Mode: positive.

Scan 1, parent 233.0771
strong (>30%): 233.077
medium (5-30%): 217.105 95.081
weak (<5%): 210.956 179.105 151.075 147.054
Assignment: Tentative composition C11H14NaO4+. A better scan would help confirm this. Eluted at 89 s.

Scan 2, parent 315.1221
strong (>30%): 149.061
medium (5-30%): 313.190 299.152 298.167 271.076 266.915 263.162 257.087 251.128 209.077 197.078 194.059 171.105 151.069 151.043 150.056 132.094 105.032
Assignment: Tentative composition C18H19O5+. Much of the strong signal is not assigned to this ion. Eluted at 104 s.

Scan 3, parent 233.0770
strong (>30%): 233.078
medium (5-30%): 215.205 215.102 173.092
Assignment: Tentative composition C11H14NaO4+. A better scan would help confirm this. Eluted at 87 s.

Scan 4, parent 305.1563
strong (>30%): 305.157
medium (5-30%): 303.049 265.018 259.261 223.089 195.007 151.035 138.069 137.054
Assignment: Tentative composition C12H26NaO7+. This ion alone may not settle the call. Eluted at 103 s.

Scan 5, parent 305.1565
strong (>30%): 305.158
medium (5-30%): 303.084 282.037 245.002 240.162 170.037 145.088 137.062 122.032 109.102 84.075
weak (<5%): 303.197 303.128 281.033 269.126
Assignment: Tentative composition C12H26NaO7+. This ion alone may not settle the call. Eluted at 104 s.

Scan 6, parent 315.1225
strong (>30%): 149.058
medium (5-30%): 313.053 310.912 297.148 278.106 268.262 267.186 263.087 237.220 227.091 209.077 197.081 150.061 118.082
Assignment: Tentative composition C18H19O5+. A better scan would help confirm this. Much of the strong signal is not assigned to this ion. Eluted at 106 s.

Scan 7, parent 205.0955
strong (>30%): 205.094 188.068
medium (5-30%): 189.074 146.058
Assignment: Tentative composition C11H13N2O2+. A better scan would help confirm this. Eluted at 86 s.

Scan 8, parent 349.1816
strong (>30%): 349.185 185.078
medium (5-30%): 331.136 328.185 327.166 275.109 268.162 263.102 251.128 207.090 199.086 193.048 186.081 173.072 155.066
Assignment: Tentative composition C14H30NaO8+. This ion alone may not settle the call. Eluted at 100 s.

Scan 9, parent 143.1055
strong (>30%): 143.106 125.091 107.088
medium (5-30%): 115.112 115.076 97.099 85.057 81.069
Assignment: Ion formula C8H15O2+; adduct and structure open. A better scan would help confirm this. Eluted at 87 s.

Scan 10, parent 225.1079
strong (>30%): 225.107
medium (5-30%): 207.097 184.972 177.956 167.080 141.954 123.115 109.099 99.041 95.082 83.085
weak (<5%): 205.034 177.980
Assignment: Precursor loses H2O to 207.097. Fragments with one fitting formula: 83.085 C6H11+. Eluted at 94 s.

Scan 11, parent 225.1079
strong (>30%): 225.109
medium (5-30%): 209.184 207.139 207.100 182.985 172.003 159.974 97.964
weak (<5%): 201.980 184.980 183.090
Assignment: Tentative composition C10H18NaO4+. A better scan would help confirm this. Eluted at 99 s.

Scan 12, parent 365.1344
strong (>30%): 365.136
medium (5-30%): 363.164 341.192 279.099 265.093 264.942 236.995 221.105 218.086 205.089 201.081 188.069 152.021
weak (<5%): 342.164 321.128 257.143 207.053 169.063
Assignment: Tentative composition C20H22NaO5+. This ion alone may not settle the call. Eluted at 91 s.

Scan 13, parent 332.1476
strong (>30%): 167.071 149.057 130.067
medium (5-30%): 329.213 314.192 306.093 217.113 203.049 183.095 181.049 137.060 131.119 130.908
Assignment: Tentative composition C18H22NO5+. A better scan would help confirm this. Much of the strong signal is not assigned to this ion. Eluted at 95 s.

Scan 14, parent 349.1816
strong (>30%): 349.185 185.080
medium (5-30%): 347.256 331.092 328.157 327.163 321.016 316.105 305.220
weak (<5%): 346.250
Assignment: Tentative composition C14H30NaO8+. This ion alone may not settle the call. Eluted at 105 s.

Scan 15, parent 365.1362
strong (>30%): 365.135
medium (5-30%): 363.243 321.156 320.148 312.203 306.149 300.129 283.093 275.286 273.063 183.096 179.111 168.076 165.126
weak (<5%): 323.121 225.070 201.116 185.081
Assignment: Tentative composition C20H22NaO5+. This ion alone may not settle the call. Eluted at 93 s.

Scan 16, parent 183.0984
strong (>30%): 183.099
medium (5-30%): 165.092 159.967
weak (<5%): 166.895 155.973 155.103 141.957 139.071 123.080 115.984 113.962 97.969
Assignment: Tentative composition C6H11N6O+. A better scan would help confirm this. Eluted at 82 s.

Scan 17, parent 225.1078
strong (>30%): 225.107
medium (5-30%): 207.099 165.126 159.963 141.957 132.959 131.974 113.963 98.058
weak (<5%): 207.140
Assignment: Tentative composition C10H18NaO4+. A better scan would help confirm this. Eluted at 100 s.

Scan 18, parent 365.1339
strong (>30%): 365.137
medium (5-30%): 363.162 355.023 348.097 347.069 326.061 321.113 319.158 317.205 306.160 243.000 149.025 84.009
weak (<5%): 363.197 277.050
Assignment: Tentative composition C20H22NaO5+. This ion alone may not settle the call. Eluted at 104 s.

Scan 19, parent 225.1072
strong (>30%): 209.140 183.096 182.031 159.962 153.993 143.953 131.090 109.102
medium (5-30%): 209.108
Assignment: Precursor loses C2H2O to 183.096. Fragments with one fitting formula: 109.102 C8H13+. Eluted at 80 s.

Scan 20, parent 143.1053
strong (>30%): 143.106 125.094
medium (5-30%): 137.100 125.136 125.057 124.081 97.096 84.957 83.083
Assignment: Ion formula C8H15O2+; adduct and structure open. A better scan would help confirm this. Eluted at 90 s.

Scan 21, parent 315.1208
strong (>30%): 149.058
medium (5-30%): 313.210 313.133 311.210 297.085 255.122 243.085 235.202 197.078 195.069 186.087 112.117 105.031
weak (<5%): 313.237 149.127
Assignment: Likely Diethylene glycol dibenzoate, O=C(OCCOCCOC(=O)c1ccccc1)c1ccccc1 (C18H18O5, [M+H]+). (p = 0.81). Eluted at 102 s.
Structure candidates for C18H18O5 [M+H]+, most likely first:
Diethylene glycol dibenzoate, O=C(OCCOCCOC(=O)c1ccccc1)c1ccccc1 (0.81)
none of these (0.19)
Peak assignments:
149.058 C9H9O2+ (loss of C9H10O3)

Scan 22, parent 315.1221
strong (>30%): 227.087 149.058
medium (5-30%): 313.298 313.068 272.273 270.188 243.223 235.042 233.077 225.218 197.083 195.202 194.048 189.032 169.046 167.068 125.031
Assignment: Tentative composition C18H19O5+. A better scan would help confirm this. Much of the strong signal is not assigned to this ion. Eluted at 101 s.

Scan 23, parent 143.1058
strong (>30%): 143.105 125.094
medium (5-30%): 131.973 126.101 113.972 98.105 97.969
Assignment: C8H15O2+; most likely C8H14O2 as [M+H]+. No structure assigned. Eluted at 89 s.

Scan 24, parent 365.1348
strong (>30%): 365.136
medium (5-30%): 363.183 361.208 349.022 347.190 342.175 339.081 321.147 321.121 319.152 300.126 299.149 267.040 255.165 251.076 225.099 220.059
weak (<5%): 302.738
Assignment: Tentative composition C20H22NaO5+. This ion alone may not settle the call. Eluted at 91 s.

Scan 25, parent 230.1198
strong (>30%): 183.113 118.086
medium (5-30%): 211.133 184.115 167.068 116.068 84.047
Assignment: C10H17N2O4+; most likely C10H16N2O4 as [M+H]+. No structure assigned. What was isolated is the M+1 isotope of that ion. (p = 0.81). Eluted at 90 s.

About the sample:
Organism or sample type: Homo sapiens
MS platform: maXis
Preparation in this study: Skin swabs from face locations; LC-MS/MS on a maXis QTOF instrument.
Treatment: Colgate facial cleanser
Time: day 1, 0 hours after first use
Material: facial skin swab
Data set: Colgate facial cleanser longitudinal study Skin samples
